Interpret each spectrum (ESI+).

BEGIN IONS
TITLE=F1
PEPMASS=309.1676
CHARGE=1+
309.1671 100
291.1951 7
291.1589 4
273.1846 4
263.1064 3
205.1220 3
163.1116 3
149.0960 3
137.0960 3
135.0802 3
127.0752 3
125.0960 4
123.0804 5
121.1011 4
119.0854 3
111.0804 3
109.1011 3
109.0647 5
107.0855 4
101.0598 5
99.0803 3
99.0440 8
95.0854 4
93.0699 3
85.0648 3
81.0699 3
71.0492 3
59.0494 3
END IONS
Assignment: By mass alone: 163.1116 C11H15O+, 149.0960 C10H13O+, 137.0960 C9H13O+, 135.0802 C9H11O+, 127.0752 C7H11O2+, 125.0960 C8H13O+, 123.0804 C8H11O+, 121.1011 C9H13+, 119.0854 C9H11+, 111.0804 C7H11O+, 109.1011 C8H13+, 109.0647 C7H9O+, 107.0855 C8H11+, 101.0598 C5H9O2+, 99.0803 C6H11O+, 99.0440 C5H7O2+, 95.0854 C7H11+, 93.0699 C7H9+, 85.0648 C5H9O+, 81.0699 C6H9+, 71.0492 C4H7O+, 59.0494 C3H7O+. Observed at 4.0 min.

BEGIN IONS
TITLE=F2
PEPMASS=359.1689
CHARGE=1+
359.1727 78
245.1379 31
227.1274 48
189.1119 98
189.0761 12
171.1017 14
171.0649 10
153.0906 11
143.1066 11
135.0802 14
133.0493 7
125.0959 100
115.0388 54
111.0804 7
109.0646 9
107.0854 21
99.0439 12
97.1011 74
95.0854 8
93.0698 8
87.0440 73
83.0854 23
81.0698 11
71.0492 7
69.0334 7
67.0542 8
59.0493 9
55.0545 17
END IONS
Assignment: Ranked ion formulas (unconfirmed): C17H27O8+ (score 0.49, explains 100%). Mass differences fit C5H8O4 to 227.1274. By mass alone: 171.1017 C9H15O3+, 171.0649 C8H11O4+, 143.1066 C8H15O2+, 135.0802 C9H11O+, 133.0493 C5H9O4+, 125.0959 C8H13O+, 115.0388 C5H7O3+, 111.0804 C7H11O+, 109.0646 C7H9O+, 107.0854 C8H11+, 99.0439 C5H7O2+, 97.1011 C7H13+, 95.0854 C7H11+, 93.0698 C7H9+, 87.0440 C4H7O2+, 83.0854 C6H11+, 81.0698 C6H9+, 71.0492 C4H7O+, 69.0334 C4H5O+, 67.0542 C5H7+, 59.0493 C3H7O+, 55.0545 C4H7+. Observed at 4.0 min.

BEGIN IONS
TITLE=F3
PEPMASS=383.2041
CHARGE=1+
383.2028 100 C18H32NaO7+ (precursor)
365.1930 10 C18H30NaO6+ loss of H2O
325.1619 8 C15H26NaO6+ loss of C3H6O
309.1316 4 C14H22NaO6+ loss of C4H10O
267.1202 26 C12H20NaO5+
195.1006 3 C11H15O3+
167.0683 3 C7H12NaO3+
153.0915 3 C9H13O2+
135.0807 3 C9H11O+
127.0752 3 C7H11O2+
125.0960 4 C8H13O+
123.0802 3 C8H11O+
123.0416 15 C5H8NaO2+
117.0546 8 C5H9O3+
111.0800 3 C7H11O+
109.0647 5 C7H9O+
107.0856 4 C8H11+
101.0597 5 C5H9O2+
99.0440 11 C5H7O2+
97.0647 3 C6H9O+
95.0853 3 C7H11+
95.0490 4 C6H7O+
93.0698 3 C7H9+
89.0597 3 C4H9O2+
87.0440 5 C4H7O2+
83.0490 3 C5H7O+
71.0492 3 C4H7O+
59.0494 8 C3H7O+
END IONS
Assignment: Best ion formula, uncertain: C18H32NaO7+. This ion alone may not settle the call. Observed at 3.9 min.

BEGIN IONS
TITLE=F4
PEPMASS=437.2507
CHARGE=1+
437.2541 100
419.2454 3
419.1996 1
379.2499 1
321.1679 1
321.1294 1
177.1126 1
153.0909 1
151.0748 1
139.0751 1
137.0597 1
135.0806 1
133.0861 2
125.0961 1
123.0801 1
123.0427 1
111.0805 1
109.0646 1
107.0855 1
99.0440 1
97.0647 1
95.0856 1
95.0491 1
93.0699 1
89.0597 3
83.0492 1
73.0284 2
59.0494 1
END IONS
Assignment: By mass alone: 153.0909 C9H13O2+, 137.0597 C8H9O2+, 135.0806 C9H11O+, 133.0861 C6H13O3+, 125.0961 C8H13O+, 123.0801 C8H11O+, 111.0805 C7H11O+, 109.0646 C7H9O+, 107.0855 C8H11+, 99.0440 C5H7O2+, 97.0647 C6H9O+, 95.0856 C7H11+, 95.0491 C6H7O+, 93.0699 C7H9+, 89.0597 C4H9O2+, 83.0492 C5H7O+, 73.0284 C3H5O2+, 59.0494 C3H7O+. Commonly read as 133.0861 (polyethylene glycol unit), 89.0597 (polyethylene glycol unit), though other structures fit. Observed at 3.9 min.

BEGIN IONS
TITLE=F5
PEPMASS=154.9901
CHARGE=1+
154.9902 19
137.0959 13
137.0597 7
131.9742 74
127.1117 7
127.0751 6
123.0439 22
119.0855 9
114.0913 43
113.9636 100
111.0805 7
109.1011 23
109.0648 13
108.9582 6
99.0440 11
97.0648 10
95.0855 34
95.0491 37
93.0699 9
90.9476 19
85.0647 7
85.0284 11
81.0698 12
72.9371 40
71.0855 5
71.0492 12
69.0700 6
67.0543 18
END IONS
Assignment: Reads as iron adduct ion (FeC4H7N2O+). Observed at 3.9 min.

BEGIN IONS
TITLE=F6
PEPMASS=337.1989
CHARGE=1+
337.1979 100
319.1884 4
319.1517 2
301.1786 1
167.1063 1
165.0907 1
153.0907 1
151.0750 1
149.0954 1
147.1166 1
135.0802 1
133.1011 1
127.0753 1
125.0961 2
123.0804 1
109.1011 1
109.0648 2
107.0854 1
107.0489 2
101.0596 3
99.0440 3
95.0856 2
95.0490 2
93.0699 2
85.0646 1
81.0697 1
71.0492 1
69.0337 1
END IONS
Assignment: Mass differences fit H2O to 319.1884, 2 H2O to 301.1786. By mass alone: 147.1166 C11H15+, 135.0802 C9H11O+, 133.1011 C10H13+, 127.0753 C7H11O2+, 125.0961 C8H13O+, 123.0804 C8H11O+, 109.1011 C8H13+, 109.0648 C7H9O+, 107.0854 C8H11+, 107.0489 C7H7O+, 101.0596 C5H9O2+, 99.0440 C5H7O2+, 95.0856 C7H11+, 95.0490 C6H7O+, 93.0699 C7H9+, 85.0646 C5H9O+, 81.0697 C6H9+, 71.0492 C4H7O+, 69.0337 C4H5O+. Observed at 4.0 min.

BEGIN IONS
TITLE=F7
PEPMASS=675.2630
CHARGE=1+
327.1585 2
313.0914 10 C14H17O8+
295.1316 1
295.0808 4
182.0528 2
181.0494 8 C9H9O4+
169.0494 13 C8H9O4+
163.0751 4
152.0421 5
151.0388 100 C8H7O3+
137.0596 10 C8H9O2+
133.0647 2
127.0388 1
125.0596 3
111.0440 2
109.0283 2
97.0284 1
85.0283 2
81.0334 2
END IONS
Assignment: [M+H]+ of C34H42O14; a weak lead is COc1cc(CC(CO)C(CO)Cc2ccc(OC3OC(COC(=O)c4ccc(O)c(OC)c4)C(O)C(O)C3O)c(OC)c2)ccc1O or something close to it. Class: Lignan glycosides. Observed at 3.9 min.
Structure candidates for C34H42O14 [M+H]+, most likely first: 41% COc1cc(CC(CO)C(CO)Cc2ccc(OC3OC(COC(=O)c4ccc(O)c(OC)c4)C(O)C(O)C3O)c(OC)c2)ccc1O | 59% other

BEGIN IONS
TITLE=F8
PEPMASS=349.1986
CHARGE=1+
349.1986 100 C18H30NaO5+ (precursor)
331.1895 2
313.1764 1
249.1098 2 C12H18NaO4+
185.1171 1 C10H17O3+
183.1019 1 C10H15O3+
173.0596 5 C11H9O2+
165.0907 1 C10H13O2+
149.0959 1 C10H13O+
147.0803 2 C10H11O+
145.0646 1 C10H9O+
135.0803 2 C9H11O+
133.1009 1 C10H13+
133.0648 1 C9H9O+
125.0960 1 C8H13O+
125.0599 1 C7H9O2+
123.0805 1 C8H11O+
121.1010 1 C9H13+
109.0648 1 C7H9O+
107.0856 1 C8H11+
107.0490 5 C7H7O+
101.0596 1 C5H9O2+
99.0440 2 C5H7O2+
97.0646 1 C6H9O+
95.0855 1 C7H11+
95.0490 1 C6H7O+
93.0698 1 C7H9+
85.0648 2 C5H9O+
END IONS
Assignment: Best ion formula, uncertain: C18H30NaO5+. A better scan would help confirm this. Observed at 4.0 min.

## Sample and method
Source given for the study: built environment
Acquired on: Q Exactive
Sample: extract: 50% ethanol; setting: research building; method: C18 positive ESI Q Exactive Plus; material: cloth surface swab; surface location: 2nd floor west lounge
Study: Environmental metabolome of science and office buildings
